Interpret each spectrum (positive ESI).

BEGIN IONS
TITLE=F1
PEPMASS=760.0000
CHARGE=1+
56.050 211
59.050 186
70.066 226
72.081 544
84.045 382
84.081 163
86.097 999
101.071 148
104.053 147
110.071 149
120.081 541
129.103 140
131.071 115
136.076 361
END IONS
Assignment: Fragments with one fitting formula: 136.076 C8H10NO+, 131.071 C6H11O3+, 120.081 C8H10N+, 110.071 C5H8N3+, 101.071 C4H9N2O+, 86.097 C5H12N+, 84.081 C5H10N+, 84.045 C4H6NO+, 72.081 C4H10N+, 70.066 C4H8N+, 59.050 C3H7O+, 56.050 C3H6N+. Possible markers: 136.076 (tyrosine immonium), 120.081 (phenylalanine immonium), 86.097 (leucine or isoleucine immonium). Retention 5.5 min.

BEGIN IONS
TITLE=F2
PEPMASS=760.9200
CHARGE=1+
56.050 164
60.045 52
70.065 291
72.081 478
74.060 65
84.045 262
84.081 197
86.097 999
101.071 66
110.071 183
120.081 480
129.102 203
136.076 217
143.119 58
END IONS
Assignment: Fragments with one fitting formula: 143.119 C7H15N2O+, 136.076 C8H10NO+, 120.081 C8H10N+, 110.071 C5H8N3+, 101.071 C4H9N2O+, 86.097 C5H12N+, 84.081 C5H10N+, 84.045 C4H6NO+, 74.060 C3H8NO+, 72.081 C4H10N+, 70.065 C4H8N+, 60.045 C2H6NO+, 56.050 C3H6N+. Possible markers: 136.076 (tyrosine immonium), 120.081 (phenylalanine immonium), 110.071 (histidine immonium). Retention 5.7 min.

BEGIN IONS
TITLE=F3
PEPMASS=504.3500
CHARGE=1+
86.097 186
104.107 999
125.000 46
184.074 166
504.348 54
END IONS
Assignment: Fragments with one fitting formula: 104.107 C5H14NO+, 86.097 C5H12N+. Possible markers: 104.107 (choline). Formula candidates: C24H51NNaO8+ 0.11. Retention 5.8 min.

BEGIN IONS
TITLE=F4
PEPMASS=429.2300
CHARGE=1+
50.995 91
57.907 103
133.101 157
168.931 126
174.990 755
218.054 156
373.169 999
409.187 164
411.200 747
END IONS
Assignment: Neutral losses: C4H8 to 373.169. Fragments with one fitting formula: 133.101 C10H13+. Retention 5.8 min.

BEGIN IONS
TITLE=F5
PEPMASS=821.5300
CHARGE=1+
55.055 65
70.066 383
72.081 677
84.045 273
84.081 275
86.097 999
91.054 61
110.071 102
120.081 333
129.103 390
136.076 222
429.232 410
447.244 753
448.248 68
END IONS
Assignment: Fragments with one fitting formula: 136.076 C8H10NO+, 120.081 C8H10N+, 110.071 C5H8N3+, 91.054 C7H7+, 86.097 C5H12N+, 84.081 C5H10N+, 84.045 C4H6NO+, 72.081 C4H10N+, 70.066 C4H8N+, 55.055 C4H7+. Possible markers: 136.076 (tyrosine immonium), 120.081 (phenylalanine immonium), 86.097 (leucine or isoleucine immonium). Retention 5.8 min.

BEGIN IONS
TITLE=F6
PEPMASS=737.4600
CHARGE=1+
56.050 64 C3H6N+
70.066 311 C4H8N+
72.081 413 C4H10N+
84.045 195 C4H6NO+
84.081 222 C5H10N+
86.097 999 C5H12N+
104.053 52
110.072 56 C5H8N3+
120.081 438 C8H10N+
129.102 207
136.076 447 C8H10NO+
215.140 57 C10H19N2O3+
489.336 61
707.905 57
END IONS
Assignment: Tentative composition C40H61N6O7+. (p = 0.56). Retention 5.6 min.

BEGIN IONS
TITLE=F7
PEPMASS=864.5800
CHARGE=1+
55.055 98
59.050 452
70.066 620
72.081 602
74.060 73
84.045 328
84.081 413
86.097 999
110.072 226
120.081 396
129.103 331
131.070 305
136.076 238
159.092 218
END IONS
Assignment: Fragments with one fitting formula: 159.092 C10H11N2+, 136.076 C8H10NO+, 120.081 C8H10N+, 110.072 C5H8N3+, 86.097 C5H12N+, 84.081 C5H10N+, 84.045 C4H6NO+, 74.060 C3H8NO+, 72.081 C4H10N+, 70.066 C4H8N+, 59.050 C3H7O+, 55.055 C4H7+. Possible markers: 159.092 (tryptophan immonium), 136.076 (tyrosine immonium), 120.081 (phenylalanine immonium). Retention 5.6 min.

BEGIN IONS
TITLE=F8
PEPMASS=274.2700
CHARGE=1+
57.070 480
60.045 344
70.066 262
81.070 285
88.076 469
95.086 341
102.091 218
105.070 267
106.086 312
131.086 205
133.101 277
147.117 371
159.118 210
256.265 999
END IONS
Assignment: Fragments with one fitting formula: 70.066 C4H8N+, 60.045 C2H6NO+, 57.070 C4H9+. Possible markers: 70.066 (proline immonium). Retention 5.4 min.

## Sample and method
Organism: Mus musculus
MS platform: Q Exactive
Preparation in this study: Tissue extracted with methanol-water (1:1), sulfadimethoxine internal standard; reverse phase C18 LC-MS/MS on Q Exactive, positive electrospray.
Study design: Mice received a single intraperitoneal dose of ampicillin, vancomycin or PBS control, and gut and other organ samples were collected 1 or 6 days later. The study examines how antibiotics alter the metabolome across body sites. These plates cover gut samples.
Extract: methanol-water (1:1)
Material: caecum
Method: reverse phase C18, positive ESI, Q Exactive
Dataset: ABX 3D Mouse Plates 1-16
